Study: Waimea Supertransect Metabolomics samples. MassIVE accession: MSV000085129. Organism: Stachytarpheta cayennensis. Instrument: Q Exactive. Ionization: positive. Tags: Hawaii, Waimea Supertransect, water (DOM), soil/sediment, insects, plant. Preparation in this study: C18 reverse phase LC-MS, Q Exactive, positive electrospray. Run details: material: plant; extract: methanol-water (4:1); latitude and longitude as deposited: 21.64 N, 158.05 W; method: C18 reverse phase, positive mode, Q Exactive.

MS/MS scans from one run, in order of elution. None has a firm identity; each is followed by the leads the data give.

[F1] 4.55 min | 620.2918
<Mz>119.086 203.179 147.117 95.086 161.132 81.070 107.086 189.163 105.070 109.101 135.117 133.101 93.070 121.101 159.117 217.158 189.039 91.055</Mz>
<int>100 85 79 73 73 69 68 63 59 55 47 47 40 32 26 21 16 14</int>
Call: Tentative composition C28H46NO14+. Confidence 0.56.
Annotated peaks: m/z 217.158 C15H21O+; m/z 203.179 C15H23+; m/z 189.163 C14H21+; m/z 189.039 C7H9O6+; m/z 161.132 C12H17+; m/z 159.117 C12H15+; m/z 147.117 C11H15+; m/z 135.117 C10H15+; m/z 133.101 C10H13+; m/z 121.101 C9H13+; m/z 119.086 C9H11+; m/z 109.101 C8H13+; m/z 107.086 C8H11+; m/z 105.070 C8H9+; m/z 95.086 C7H11+; m/z 93.070 C7H9+; m/z 91.055 C7H7+; m/z 81.070 C6H9+

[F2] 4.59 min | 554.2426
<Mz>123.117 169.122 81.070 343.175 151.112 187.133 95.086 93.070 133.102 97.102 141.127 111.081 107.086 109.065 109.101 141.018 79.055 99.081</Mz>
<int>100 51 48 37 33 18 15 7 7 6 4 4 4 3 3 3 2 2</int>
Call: Low-mass fragments fit 169.122 C10H17O2+, 151.112 C10H15O+, 133.102 C10H13+, 123.117 C9H15+, 97.102 C7H13+, 95.086 C7H11+, 93.070 C7H9+, 81.070 C6H9+. Formula candidates: C23H40NO14+ (98% of fragment height).

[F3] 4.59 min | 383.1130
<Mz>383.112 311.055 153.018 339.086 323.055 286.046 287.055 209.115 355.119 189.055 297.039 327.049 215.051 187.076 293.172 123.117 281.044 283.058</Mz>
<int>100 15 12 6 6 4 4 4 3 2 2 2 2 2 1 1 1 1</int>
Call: Tentative composition C21H19O7+. Confidence 0.75.
Annotated peaks: m/z 383.112 precursor; m/z 339.086 C19H15O6+; m/z 327.049 C17H11O7+; m/z 323.055 C18H11O6+; m/z 311.055 C17H11O6+; m/z 297.039 C16H9O6+; m/z 287.055 C15H11O6+; m/z 281.044 C16H9O5+; m/z 189.055 C11H9O3+; m/z 187.076 C12H11O2+; m/z 153.018 C7H5O4+

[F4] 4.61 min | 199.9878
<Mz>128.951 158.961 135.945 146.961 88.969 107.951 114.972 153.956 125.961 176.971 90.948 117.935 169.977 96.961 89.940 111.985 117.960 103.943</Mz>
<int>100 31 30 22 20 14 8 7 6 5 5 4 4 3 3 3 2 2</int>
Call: Reads as inorganic or metal-containing ion. Confidence 0.80.

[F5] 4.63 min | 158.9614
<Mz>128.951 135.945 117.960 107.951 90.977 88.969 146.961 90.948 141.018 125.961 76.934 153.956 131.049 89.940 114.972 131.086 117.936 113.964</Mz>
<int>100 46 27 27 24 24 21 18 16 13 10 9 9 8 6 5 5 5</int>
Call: Reads as inorganic or metal-containing ion. Confidence 0.80.

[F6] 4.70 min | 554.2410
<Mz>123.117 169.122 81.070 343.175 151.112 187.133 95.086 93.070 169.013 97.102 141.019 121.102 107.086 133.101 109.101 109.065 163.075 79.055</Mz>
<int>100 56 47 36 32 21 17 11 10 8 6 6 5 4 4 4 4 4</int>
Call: Formula candidates: C27H40NO9S+ (100% of fragment height). Assuming C27H40NO9S+: main product ions: 343.175 C17H27O7+, 187.133 C10H19O3+, 169.122 C10H17O2+, 169.013 C7H5O5+, 151.112 C10H15O+, 141.019 C6H5O4+, 133.101 C10H13+, 123.117 C9H15+, 121.102 C9H13+, 109.101 C8H13+, 109.065 C7H9O+, 107.086 C8H11+, 97.102 C7H13+, 95.086 C7H11+, 93.070 C7H9+, 81.070 C6H9+.

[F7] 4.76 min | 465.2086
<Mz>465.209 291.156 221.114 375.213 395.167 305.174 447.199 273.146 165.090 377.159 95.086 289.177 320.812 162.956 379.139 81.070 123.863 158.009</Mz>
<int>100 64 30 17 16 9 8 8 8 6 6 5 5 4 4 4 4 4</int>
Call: Tentative composition C22H34NaO9+. Confidence 0.85.
Annotated peaks: m/z 465.209 precursor; m/z 447.199 C22H32NaO8+; m/z 395.167 C18H28NaO8+; m/z 377.159 C20H25O7+; m/z 291.156 C15H24NaO4+; m/z 273.146 C15H22NaO3+; m/z 165.090 C10H13O2+; m/z 95.086 C7H11+; m/z 81.070 C6H9+

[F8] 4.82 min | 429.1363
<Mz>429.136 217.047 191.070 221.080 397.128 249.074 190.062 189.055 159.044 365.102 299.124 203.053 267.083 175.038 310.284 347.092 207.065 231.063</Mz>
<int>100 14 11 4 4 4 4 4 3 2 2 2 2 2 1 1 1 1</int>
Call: Tentative composition C17H26NaO11+. Confidence 0.66.
Annotated peaks: m/z 429.136 precursor; m/z 267.083 C11H16NaO6+; m/z 249.074 C11H14NaO5+; m/z 231.063 C11H12NaO4+; m/z 221.080 C12H13O4+; m/z 217.047 C10H10NaO4+; m/z 207.065 C11H11O4+; m/z 203.053 C6H12NaO6+; m/z 191.070 C11H11O3+; m/z 190.062 C11H10O3+•; m/z 189.055 C11H9O3+; m/z 159.044 C10H7O2+
Chance of each structure for C17H26O11 [M+Na]+: Ipolamiide, COC(=O)C1=COC(OC2OC(CO)C(O)C(O)C2O)C2C(C)(O)CCC12O: 0.38; Shanzhiside methyl ester, COC(=O)C1=COC(OC2OC(CO)C(O)C(O)C2O)C2C1C(O)CC2(C)O: 0.03; something else: 0.59

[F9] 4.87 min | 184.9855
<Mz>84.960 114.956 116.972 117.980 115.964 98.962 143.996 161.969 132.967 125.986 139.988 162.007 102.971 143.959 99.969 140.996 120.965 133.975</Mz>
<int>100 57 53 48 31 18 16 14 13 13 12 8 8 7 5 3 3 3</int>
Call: Reads as inorganic or metal-containing ion. Confidence 0.80.

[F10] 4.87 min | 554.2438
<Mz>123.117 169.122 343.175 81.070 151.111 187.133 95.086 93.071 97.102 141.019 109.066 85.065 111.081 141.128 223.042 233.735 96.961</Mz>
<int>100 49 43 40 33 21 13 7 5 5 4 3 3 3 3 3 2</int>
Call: Low-mass fragments fit 169.122 C10H17O2+, 151.111 C10H15O+, 123.117 C9H15+, 95.086 C7H11+, 81.070 C6H9+.

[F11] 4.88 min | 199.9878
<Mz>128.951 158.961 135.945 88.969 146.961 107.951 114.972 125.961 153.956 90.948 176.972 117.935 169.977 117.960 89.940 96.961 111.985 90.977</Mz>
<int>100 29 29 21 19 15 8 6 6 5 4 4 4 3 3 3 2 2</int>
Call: Reads as inorganic or metal-containing ion. Confidence 0.80.

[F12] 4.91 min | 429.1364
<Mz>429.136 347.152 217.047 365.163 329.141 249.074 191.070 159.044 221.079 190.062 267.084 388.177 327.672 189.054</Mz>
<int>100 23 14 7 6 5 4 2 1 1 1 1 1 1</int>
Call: Composition C17H26NaO11+; not identified further. This ion alone may not settle the call.

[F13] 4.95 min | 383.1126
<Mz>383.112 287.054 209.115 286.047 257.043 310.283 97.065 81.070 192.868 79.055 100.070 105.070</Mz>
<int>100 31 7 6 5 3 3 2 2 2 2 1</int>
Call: Composition C21H19O7+; not identified further. A better scan would help confirm this. Confidence 0.91.
Annotated peaks: m/z 383.112 precursor; m/z 287.054 C15H11O6+; m/z 286.047 C15H10O6+•; m/z 105.070 C8H9+; m/z 97.065 C6H9O+; m/z 81.070 C6H9+; m/z 79.055 C6H7+

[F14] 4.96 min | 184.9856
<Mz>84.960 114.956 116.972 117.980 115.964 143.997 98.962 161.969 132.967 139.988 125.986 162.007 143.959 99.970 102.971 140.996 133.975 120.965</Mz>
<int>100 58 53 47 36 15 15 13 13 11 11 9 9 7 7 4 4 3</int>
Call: Reads as inorganic or metal-containing ion. Confidence 0.80.

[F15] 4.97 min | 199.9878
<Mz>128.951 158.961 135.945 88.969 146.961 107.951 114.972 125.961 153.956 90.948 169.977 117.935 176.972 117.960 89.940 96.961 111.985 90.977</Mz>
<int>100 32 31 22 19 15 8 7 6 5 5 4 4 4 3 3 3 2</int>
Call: Reads as inorganic or metal-containing ion. Confidence 0.80.
